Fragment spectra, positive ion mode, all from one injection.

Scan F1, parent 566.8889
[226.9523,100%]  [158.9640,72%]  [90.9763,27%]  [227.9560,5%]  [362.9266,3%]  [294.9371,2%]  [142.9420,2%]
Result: Likely inorganic or metal-containing ion. Confidence 0.80. It comes off at 12.3 min.

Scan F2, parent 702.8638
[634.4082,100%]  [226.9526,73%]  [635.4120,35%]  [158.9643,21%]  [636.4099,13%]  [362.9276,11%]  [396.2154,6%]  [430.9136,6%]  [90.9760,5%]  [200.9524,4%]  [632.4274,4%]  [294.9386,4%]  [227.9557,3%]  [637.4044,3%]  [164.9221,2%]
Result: Reads as salt cluster ion (C7H14O21P2Na9+). A better scan would help confirm this. Confidence 0.78. It comes off at 12.4 min.

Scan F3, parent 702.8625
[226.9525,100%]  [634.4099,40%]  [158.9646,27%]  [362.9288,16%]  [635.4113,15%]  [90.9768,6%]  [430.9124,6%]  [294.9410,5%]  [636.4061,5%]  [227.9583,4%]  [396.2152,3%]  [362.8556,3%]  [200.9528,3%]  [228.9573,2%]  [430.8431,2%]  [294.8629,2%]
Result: Reads as salt cluster ion (C7H14O21P2Na9+). A better scan would help confirm this. Confidence 0.80. It comes off at 12.4 min.

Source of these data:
Organism: Kyphosus vaigiensis
MS platform: maXis
Preparation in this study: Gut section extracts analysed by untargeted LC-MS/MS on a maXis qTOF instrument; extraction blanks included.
Treatment: Sargassum diet
Material: hindgut
Setting: farmed
Study: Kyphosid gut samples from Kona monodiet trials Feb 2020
Tags: fish, seaweed, digestion, metabolomics
Repository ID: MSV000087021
